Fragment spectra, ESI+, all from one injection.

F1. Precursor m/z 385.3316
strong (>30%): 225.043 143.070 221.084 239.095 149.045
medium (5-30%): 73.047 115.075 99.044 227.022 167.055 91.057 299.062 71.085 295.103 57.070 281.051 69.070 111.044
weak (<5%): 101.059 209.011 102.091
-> Low-mass fragments fit 143.070 C7H11O3+, 115.075 C6H11O2+, 111.044 C6H7O2+, 99.044 C5H7O2+, 71.085 C5H11+, 69.070 C5H9+, 57.070 C4H9+. Retention time: 20.2 min.

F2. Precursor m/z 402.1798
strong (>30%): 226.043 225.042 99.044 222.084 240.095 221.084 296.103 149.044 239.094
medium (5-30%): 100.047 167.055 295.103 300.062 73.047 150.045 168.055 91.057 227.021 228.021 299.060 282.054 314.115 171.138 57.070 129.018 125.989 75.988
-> Low-mass fragments fit 171.138 C10H19O2+, 168.055 C10H6N3+, 149.044 C5H9O5+, 99.044 C5H7O2+, 57.070 C4H9+. Retention time: 20.3 min.

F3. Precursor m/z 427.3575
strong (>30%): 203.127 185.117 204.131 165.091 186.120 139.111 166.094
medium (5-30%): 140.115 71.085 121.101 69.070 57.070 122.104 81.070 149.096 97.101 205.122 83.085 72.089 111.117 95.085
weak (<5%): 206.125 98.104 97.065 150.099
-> Best ion formula, uncertain: C29H47O2+. The call may need more than this one scan. Some main peaks are unassigned, so the spectrum may be mixed. Retention time: 20.3 min.

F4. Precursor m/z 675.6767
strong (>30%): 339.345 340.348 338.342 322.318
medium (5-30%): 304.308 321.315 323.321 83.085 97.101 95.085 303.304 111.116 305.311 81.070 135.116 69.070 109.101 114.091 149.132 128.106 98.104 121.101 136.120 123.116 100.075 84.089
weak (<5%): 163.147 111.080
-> Ion formula C44H87N2O2+; adduct and structure open. Retention time: 20.4 min.

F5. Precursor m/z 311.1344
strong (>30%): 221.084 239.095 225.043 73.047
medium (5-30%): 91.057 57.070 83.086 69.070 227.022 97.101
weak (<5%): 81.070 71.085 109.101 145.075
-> Likely siloxane background ion. Retention time: 20.4 min.

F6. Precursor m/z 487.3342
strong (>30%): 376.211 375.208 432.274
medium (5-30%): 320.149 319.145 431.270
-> Ion formula C30H48O3P+; adduct and structure open. This scan alone may not settle the call. Some main peaks are unassigned, so the spectrum may be mixed. Retention time: 20.2 min.

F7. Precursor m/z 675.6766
strong (>30%): 339.345 338.341 [C22H44NO+] 321.315 [C22H41O+] 322.318
medium (5-30%): 303.304 [C22H39+] 304.308 97.101 [C7H13+] 83.085 [C6H11+] 95.085 [C7H11+] 135.116 [C10H15+] 81.070 [C6H9+] 111.116 [C8H15+] 69.070 [C5H9+] 109.101 [C8H13+] 149.132 [C11H17+] 114.091 [C6H12NO+] 121.101 [C9H13+] 123.116 [C9H15+] 128.107 [C7H14NO+] 163.148 [C12H19+]
weak (<5%): 100.075 [C5H10NO+] 142.122 [C8H16NO+] 111.080 [C7H11O+] 97.064 [C6H9O+]
-> Ion formula C44H87N2O2+; adduct and structure open. Likely class: Fatty Acyls. Retention time: 20.4 min.

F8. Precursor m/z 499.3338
strong (>30%): 387.208 [C23H32O3P+] 443.271 [C27H40O3P+ loss of C4H8]
medium (5-30%): 499.334 [precursor] 331.145 [C19H24O3P+]
-> Best ion formula, uncertain: C31H48O3P+. Likely class: Benzene and substituted derivatives. Retention time: 20.3 min.

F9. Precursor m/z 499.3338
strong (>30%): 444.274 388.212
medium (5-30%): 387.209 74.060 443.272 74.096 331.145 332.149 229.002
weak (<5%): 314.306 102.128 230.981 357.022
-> Low-mass fragments fit 74.096 C4H12N+, 74.060 C3H8NO+. Retention time: 20.3 min.

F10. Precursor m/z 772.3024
strong (>30%): 490.046 [C17H16NO16+] 534.036 [C18H16NO18+]
medium (5-30%): 268.300 [C18H38N+] 294.279 [C19H36NO+] 97.101 [C7H13+] 83.085 [C6H11+] 111.117 [C8H15+] 85.101 [C6H13+] 772.302 [precursor] 184.073 71.085 [C5H11+] 74.023
weak (<5%): 221.085 239.095
-> Best ion formula, uncertain: C35H50NO18+. This scan alone may not settle the call. Retention time: 20.2 min.

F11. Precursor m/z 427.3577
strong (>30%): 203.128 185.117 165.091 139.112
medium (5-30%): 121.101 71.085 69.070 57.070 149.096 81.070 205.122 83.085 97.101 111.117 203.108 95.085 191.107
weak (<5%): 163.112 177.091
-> Best ion formula, uncertain: C29H47O2+. The call may need more than this one scan. Some main peaks are unassigned, so the spectrum may be mixed. Retention time: 20.3 min.

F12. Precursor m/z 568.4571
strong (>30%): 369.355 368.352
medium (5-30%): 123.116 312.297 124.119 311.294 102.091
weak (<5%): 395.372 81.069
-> Best ion formula, uncertain: C33H62NO6+. This scan alone may not settle the call. Retention time: 20.4 min.

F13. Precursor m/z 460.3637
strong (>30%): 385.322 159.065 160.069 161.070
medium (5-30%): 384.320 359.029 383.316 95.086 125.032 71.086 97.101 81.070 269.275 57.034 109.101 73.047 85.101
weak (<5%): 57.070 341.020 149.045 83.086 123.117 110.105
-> Ion formula C25H50NO6+; adduct and structure open. Retention time: 20.4 min.

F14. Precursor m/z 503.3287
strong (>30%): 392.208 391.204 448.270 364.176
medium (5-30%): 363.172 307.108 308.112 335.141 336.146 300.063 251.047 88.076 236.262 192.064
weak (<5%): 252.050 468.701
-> Likely formula C30H47O4P ([M+H]+, ion C30H48O4P+). Retention time: 20.4 min.

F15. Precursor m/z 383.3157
strong (>30%): 57.070 [C4H9+] 71.085 [C5H11+] 95.085 [C7H11+] 85.101 [C6H13+] 81.069 [C6H9+] 97.101 [C7H13+] 109.101 [C8H13+] 83.085 [C6H11+] 96.088
medium (5-30%): 72.089 110.104 123.116 [C9H15+] 69.070 [C5H9+] 67.054 [C5H7+] 58.073 86.104 111.116 [C8H15+] 98.104 82.073 268.271 124.120 84.089 55.054 [C4H7+] 137.132 [C10H17+] 112.120 138.135 68.057 70.073
-> Likely formula C23H44O5 ([M+H-H2O]+, ion C23H43O4+). Likely class: Glycerolipids. Retention time: 20.4 min.

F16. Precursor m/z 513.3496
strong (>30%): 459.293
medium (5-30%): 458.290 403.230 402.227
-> Best ion formula, uncertain: C32H50O3P+. This scan alone may not settle the call. Some main peaks are unassigned, so the spectrum may be mixed. Retention time: 20.3 min.

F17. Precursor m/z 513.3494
strong (>30%): 457.287 [C28H42O3P+ loss of C4H8]
medium (5-30%): 401.224 [C24H34O3P+] 513.349 [precursor]
-> Best ion formula, uncertain: C32H50O3P+. Retention time: 20.2 min.
Ranked candidates for C32H49O3P [M+H]+: CC(C)COp1oc2c(C(C)(C)C)cc(C(C)(C)C)cc2c2cc(C(C)(C)C)cc(C(C)(C)C)c2o1: 0.12; CCCCOp1oc2c(C(C)(C)C)cc(C(C)(C)C)cc2c2cc(C(C)(C)C)cc(C(C)(C)C)c2o1 (in silico): 0.08; CC(C)COp1oc2c(CC(C)C)cc(CC(C)C)cc2c2cc(CC(C)C)cc(CC(C)C)c2o1: 0.04; none of these: 0.76

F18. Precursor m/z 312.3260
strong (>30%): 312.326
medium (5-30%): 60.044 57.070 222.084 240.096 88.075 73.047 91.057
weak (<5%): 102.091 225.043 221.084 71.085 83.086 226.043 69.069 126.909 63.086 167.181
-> Likely formula C20H41NO ([M+H]+, ion C20H42NO+). Retention time: 20.4 min.

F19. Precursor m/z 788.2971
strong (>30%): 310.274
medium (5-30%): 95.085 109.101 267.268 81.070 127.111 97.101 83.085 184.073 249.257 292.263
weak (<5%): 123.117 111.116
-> Low-mass fragments fit 127.111 C8H15O+, 109.101 C8H13+, 97.101 C7H13+, 95.085 C7H11+, 83.085 C6H11+, 81.070 C6H9+. Retention time: 20.3 min.

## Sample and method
Organism: Homo sapiens
MS platform: Orbitrap Eclipse
This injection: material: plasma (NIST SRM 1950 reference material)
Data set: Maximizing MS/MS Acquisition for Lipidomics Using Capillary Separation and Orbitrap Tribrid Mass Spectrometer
Keywords: lipidomics, nanoLC, tribrid instrument
Accession: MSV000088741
